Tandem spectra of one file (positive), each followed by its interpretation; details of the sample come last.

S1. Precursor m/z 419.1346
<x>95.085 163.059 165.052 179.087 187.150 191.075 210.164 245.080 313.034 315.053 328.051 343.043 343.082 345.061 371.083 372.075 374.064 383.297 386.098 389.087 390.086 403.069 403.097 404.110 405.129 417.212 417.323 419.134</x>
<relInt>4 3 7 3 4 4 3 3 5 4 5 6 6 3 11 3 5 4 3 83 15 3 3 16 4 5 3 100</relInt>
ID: Ion C21H23O9+, likely [M+H]+ of C21H22O9; structure open. Likely class: Flavonoids. Elutes at 257 s.
Structure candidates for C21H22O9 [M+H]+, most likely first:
- Natsudaidain, COc1ccc(-c2oc3c(OC)c(OC)c(OC)c(OC)c3c(=O)c2O)cc1OC: 7%
- Gardenin A, COc1cc(-c2cc(=O)c3c(O)c(OC)c(OC)c(OC)c3o2)cc(OC)c1OC: 4%
- 8-Hydroxy-3,5,7,3',4',5'-hexamethoxyflavone, COc1cc(-c2oc3c(O)c(OC)cc(OC)c3c(=O)c2OC)cc(OC)c1OC: 4%
- none of these: 85%

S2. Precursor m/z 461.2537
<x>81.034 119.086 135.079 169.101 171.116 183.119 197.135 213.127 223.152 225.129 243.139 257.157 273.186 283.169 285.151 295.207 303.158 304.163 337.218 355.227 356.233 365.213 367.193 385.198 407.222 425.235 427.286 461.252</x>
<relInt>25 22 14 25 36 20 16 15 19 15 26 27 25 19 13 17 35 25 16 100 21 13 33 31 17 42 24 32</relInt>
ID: Losses from the precursor: 2 H2O to 425.235, 3 H2O to 407.222. Ion C26H37O7+, likely [M+H]+ of C26H36O7; structure open. Elutes at 259 s.

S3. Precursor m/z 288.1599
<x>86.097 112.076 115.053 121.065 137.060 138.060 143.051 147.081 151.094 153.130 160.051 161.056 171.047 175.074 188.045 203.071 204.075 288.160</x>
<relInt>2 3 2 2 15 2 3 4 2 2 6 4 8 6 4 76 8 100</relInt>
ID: Ion formula C17H22NO3+; adduct and structure open. A better scan would help confirm this. Elutes at 259 s.

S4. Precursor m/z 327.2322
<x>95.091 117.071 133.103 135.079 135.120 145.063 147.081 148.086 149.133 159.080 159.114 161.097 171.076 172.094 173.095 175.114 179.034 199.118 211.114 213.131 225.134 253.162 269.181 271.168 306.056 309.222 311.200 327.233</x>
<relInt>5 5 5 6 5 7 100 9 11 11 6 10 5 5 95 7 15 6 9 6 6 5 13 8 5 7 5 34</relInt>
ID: Ion C22H31O2+, likely [M+H]+ of C22H30O2; structure open. Elutes at 259 s.
Structure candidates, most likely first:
- COc1ccc2c(c1)CCC1C2CCC2(C)C(O)C3(C)CCC12C3 as [M+H]+: 19%
- COc1ccc2c(c1)CCC1C2CCC2(C)C(O)CC3CCCC312 as [M+H]+: 11%
- CCCC1(O)CC2C3CCc4cc(OC)ccc4C3CCC2(C)C1O as [M+H-H2O]+: 6%
- COc1ccc2c(c1)CCC1C2CCC2(C)C(=O)C(C)(C)CCC12 as [M+H]+: 4%
- CCc1cc2c(cc1O)CCC1C2CCC2(C)C(C(C)=O)CCC12 as [M+H]+: 4%
- none of these: 56%

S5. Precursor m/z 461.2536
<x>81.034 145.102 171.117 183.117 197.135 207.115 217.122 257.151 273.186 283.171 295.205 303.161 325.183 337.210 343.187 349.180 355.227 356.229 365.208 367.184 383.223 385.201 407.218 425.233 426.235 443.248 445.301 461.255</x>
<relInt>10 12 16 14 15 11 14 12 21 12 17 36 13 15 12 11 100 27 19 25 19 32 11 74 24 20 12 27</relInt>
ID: Losses from the precursor: 2 H2O to 425.233. Ion C26H37O7+, likely [M+H]+ of C26H36O7; structure open. Elutes at 259 s.

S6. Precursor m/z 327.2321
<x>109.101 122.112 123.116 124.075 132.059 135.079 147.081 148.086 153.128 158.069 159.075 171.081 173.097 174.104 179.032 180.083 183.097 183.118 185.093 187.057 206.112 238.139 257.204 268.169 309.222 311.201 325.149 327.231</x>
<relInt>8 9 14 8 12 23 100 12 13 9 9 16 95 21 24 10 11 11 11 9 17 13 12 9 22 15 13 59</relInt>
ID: Losses from the precursor: H2O to 309.222. Ion C22H31O2+, likely [M+H]+ of C22H30O2; structure open. Elutes at 260 s.
Structure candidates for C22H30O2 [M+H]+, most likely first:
- COc1ccc2c(c1)CCC1C2CCC2(C)C(O)C3(C)CCC12C3: 15%
- COc1ccc2c(c1)CCC1C2CCC2(C)C(=O)C(C)(C)CCC12: 9%
- CCC1(C)CC(=O)C2(C)CCC3c4ccc(OC)cc4CCC3C12: 8%
- COc1ccc2c(c1)CCC1C2CCC2(C)C(=O)CC(C(C)C)C12: 5%
- none of these: 63%

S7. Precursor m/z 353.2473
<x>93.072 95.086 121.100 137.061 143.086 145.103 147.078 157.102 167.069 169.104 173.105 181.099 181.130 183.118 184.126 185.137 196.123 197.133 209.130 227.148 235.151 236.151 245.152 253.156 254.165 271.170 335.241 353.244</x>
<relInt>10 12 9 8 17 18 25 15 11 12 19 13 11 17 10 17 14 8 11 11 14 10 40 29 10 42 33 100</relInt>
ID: By mass alone: 157.102 C12H13+, 143.086 C11H11+, 95.086 C7H11+. Elutes at 261 s.

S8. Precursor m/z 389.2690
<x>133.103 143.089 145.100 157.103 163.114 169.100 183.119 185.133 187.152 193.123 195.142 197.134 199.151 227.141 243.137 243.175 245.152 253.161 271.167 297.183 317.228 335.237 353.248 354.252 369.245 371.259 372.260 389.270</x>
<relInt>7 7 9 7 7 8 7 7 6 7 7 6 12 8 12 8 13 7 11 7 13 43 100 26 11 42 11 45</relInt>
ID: Losses from the precursor: H2O to 371.259, 2 H2O to 353.248, 3 H2O to 335.237. Ion formula C24H37O4+; adduct and structure open. Likely class: Steroids and steroid derivatives. A better scan would help confirm this. Elutes at 261 s.
Structure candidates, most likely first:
- 3,12-Diketocholanic acid, CC(CCC(=O)O)C1CCC2C3CCC4CC(=O)CCC4(C)C3CC(=O)C12C as [M+H]+: 22%
- 3beta,7alpha,12alpha-Trihydroxychol-5-en-24-oic Acid, CC(CCC(=O)O)C1CCC2C3C(O)C=C4CC(O)CCC4(C)C3CC(O)C12C as [M+H-H2O]+: 3%
- none of these: 75%

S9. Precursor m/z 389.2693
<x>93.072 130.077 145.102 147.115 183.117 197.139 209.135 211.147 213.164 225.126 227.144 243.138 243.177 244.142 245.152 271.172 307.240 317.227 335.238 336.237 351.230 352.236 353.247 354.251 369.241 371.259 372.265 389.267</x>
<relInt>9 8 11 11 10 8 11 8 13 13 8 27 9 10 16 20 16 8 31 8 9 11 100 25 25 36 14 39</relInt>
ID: Losses from the precursor: H2O to 371.259, 3 H2O to 335.238. Ion C24H37O4+, likely [M+H]+ of C24H36O4; structure open. Elutes at 262 s.

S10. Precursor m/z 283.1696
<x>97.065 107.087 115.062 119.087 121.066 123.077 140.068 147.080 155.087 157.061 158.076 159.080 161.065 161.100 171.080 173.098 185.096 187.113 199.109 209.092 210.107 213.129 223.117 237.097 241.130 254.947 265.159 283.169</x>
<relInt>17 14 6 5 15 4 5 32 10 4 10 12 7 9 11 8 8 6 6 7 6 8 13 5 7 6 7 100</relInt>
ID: Losses from the precursor: H2O to 265.159. Ion formula C19H23O2+; adduct and structure open. Elutes at 263 s.

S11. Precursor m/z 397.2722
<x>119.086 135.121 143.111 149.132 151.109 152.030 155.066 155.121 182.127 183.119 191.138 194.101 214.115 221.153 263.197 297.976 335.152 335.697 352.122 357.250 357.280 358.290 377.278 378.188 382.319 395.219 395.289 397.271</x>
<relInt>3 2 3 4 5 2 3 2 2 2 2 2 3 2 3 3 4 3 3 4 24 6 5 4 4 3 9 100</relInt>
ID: Tentative composition C24H38NaO3+. A better scan would help confirm this. Elutes at 264 s.

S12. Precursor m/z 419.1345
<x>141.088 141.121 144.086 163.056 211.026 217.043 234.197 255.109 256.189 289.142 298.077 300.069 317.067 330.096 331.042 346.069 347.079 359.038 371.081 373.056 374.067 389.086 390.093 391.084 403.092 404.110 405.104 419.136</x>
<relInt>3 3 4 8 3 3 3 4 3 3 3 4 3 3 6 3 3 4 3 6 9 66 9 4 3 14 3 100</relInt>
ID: Ion C21H23O9+, likely [M+H]+ of C21H22O9; structure open. Likely class: Flavonoids. Elutes at 265 s.

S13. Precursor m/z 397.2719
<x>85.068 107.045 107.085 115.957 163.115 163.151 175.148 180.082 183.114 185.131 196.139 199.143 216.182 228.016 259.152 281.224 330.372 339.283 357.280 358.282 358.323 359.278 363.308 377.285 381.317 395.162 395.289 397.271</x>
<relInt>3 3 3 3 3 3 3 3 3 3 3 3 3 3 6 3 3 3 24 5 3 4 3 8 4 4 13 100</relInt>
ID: Tentative composition C24H38NaO3+. A better scan would help confirm this. Elutes at 265 s.

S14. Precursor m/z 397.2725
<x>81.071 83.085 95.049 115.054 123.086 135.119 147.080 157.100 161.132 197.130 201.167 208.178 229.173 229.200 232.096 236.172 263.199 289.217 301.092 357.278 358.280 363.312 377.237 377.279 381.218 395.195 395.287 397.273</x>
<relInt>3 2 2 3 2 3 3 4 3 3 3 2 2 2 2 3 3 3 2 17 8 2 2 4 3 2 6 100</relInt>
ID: Tentative composition C24H38NaO3+. A better scan would help confirm this. Elutes at 266 s.

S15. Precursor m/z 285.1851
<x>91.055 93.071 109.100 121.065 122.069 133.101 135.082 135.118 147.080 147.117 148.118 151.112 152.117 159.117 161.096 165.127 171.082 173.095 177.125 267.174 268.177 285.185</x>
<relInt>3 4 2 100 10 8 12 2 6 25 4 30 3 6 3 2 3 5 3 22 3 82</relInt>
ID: Losses from the precursor: H2O to 267.174. Likely Androsta-1,4-Dien-3,17-Dione, CC12C=CC(=O)C=C1CCC1C2CCC2(C)C(=O)CCC12 (C19H24O2, [M+H]+). Likely class: Steroids and steroid derivatives. Elutes at 266 s.
Structure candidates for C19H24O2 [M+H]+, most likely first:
- Androsta-1,4-Dien-3,17-Dione, CC12C=CC(=O)C=C1CCC1C2CCC2(C)C(=O)CCC12: 76%
- CC12CCC3C(CCC4=CC(=O)C=CC43C)C1CC(=O)C2: 10%
- none of these: 14%

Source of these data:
Source: Homo sapiens
MS platform: maXis impact HD
Preparation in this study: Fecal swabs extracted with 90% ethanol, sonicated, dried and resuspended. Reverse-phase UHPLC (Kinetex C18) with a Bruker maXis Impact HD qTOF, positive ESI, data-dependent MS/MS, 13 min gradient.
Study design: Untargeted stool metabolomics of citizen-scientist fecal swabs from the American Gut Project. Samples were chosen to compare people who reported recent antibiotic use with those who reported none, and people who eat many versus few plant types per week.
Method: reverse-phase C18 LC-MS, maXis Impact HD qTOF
Extract: 90% ethanol-water
Material: stool (fecal swab)
Project: American Gut Phase 1 - Metabolomics
